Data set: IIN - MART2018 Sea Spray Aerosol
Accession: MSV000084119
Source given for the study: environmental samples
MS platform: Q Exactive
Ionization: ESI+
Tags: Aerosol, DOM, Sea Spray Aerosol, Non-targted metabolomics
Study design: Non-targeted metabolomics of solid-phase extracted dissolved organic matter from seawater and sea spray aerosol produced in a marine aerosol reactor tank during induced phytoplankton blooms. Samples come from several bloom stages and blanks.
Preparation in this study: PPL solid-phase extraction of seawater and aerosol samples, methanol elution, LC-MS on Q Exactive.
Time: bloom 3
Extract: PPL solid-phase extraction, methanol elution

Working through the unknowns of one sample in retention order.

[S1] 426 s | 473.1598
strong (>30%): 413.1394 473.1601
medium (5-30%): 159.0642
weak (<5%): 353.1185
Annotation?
[M+Na]+ of C19H30O12; a weak lead is CC(=O)OCC(COC(C)=O)OCC(COC(COC(C)=O)COC(C)=O)OC(C)=O or something close to it.
Peak formulas, by exact mass: 159.0642 = C7H11O4+ | 353.1185 = C15H22NaO8+ (C4H8O4 lost) | 413.1394 = C17H26NaO10+ (C2H4O2 lost) | 473.1601 = C19H30NaO12+ precursor
Chance of each structure for C19H30O12 [M+Na]+: 23% CC(=O)OCC(COC(C)=O)OCC(COC(COC(C)=O)COC(C)=O)OC(C)=O | 12% CC(=O)OCC(COCC(COC(C)=O)OC(COC(C)=O)COC(C)=O)OC(C)=O | 3% CC(=O)OCC(COCC(COCC(COC(C)=O)OC(C)=O)OC(C)=O)OC(C)=O (in silico) | 3% CC(=O)OCC(COCC(COC(C)=O)OC(C)=O)OCC(COC(C)=O)OC(C)=O (in silico) | 59% something else

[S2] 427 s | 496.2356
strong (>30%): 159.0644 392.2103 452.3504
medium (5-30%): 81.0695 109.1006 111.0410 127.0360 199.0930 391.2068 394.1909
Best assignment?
Composition C21H38NO12+; not identified further. This scan alone may not settle the call.

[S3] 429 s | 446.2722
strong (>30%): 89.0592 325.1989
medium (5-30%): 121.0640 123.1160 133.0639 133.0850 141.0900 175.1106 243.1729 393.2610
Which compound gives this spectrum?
Likely formula C22H36O8 ([M+NH4]+, ion C22H40NO8+).
Peak formulas, by exact mass: 89.0592 = C4H9O2+ | 121.0640 = C8H9O+ | 123.1160 = C9H15+ | 133.0639 = C9H9O+ | 133.0850 = C6H13O3+ | 141.0900 = C8H13O2+ | 175.1106 = C12H15O+ | 243.1729 = C17H23O+ | 325.1989 = C18H29O5+ (C4H11NO3 lost)

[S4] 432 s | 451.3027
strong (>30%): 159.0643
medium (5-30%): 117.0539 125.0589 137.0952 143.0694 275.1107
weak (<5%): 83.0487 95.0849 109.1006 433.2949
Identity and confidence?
Composition C26H43O6+; not identified further. This scan alone may not settle the call.
Peak formulas, by exact mass: 83.0487 = C5H7O+ | 95.0849 = C7H11+ | 109.1006 = C8H13+ | 117.0539 = C5H9O3+ | 125.0589 = C7H9O2+ | 137.0952 = C9H13O+ | 143.0694 = C7H11O3+ | 159.0643 = C7H11O4+

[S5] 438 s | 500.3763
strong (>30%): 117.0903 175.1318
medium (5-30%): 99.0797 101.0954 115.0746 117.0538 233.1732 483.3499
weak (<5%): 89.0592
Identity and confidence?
[M+NH4]+ of C24H50O9, probably PPG (8), CC(O)COC(C)COC(C)COC(C)COC(C)COC(C)COC(C)COC(C)CO. Class: Organooxygen compounds.
Peak formulas, by exact mass: 89.0592 = C4H9O2+ | 99.0797 = C6H11O+ | 101.0954 = C6H13O+ | 115.0746 = C6H11O2+ | 117.0538 = C5H9O3+ | 117.0903 = C6H13O2+ | 175.1318 = C9H19O3+ | 233.1732 = C12H25O4+ | 483.3499 = C24H51O9+ (NH3 lost)
Chance of each structure for C24H50O9 [M+NH4]+: 75% PPG (8), CC(O)COC(C)COC(C)COC(C)COC(C)COC(C)COC(C)COC(C)CO | 5% OCCCOCCCOCCCOCCCOCCCOCCCOCCCOCCCO | 4% CC(O)COC(C)COC(C)COC(C)COCC(C)OCC(C)OCC(C)OCC(C)O | 16% something else

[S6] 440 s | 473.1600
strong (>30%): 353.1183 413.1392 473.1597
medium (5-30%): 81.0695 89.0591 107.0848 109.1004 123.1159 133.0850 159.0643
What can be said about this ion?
Mass differences fit C2H4O2 to 413.1392. Low-mass fragments fit 159.0643 C7H11O4+, 133.0850 C6H13O3+, 123.1159 C9H15+, 109.1004 C8H13+, 107.0848 C8H11+, 89.0591 C4H9O2+, 81.0695 C6H9+. Possible markers: 89.0591 (polyethylene glycol unit). Tentative formulas, best first: C19H30NaO12+ (score 0.25, explains 96%); C25H29O7S+ (score 0.12, explains 96%). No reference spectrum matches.

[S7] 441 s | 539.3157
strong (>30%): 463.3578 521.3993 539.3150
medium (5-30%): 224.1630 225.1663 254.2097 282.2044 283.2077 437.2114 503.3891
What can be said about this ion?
Composition C27H48NaO9+; not identified further. This ion alone may not settle the call.

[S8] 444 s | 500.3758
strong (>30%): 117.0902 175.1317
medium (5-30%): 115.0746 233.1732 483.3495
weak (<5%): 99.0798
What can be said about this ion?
[M+NH4]+ of C24H50O9, probably PPG (8), CC(O)COC(C)COC(C)COC(C)COC(C)COC(C)COC(C)COC(C)CO. Class: Organooxygen compounds.
Peak formulas, by exact mass: 99.0798 = C6H11O+ | 115.0746 = C6H11O2+ | 117.0902 = C6H13O2+ | 175.1317 = C9H19O3+ | 233.1732 = C12H25O4+ | 483.3495 = C24H51O9+ (NH3 lost)
Chance of each structure for C24H50O9 [M+NH4]+: 77% PPG (8), CC(O)COC(C)COC(C)COC(C)COC(C)COC(C)COC(C)COC(C)CO | 5% OCCCOCCCOCCCOCCCOCCCOCCCOCCCOCCCO | 4% CC(O)COC(C)COC(C)COC(C)COCC(C)OCC(C)OCC(C)OCC(C)O | 14% something else
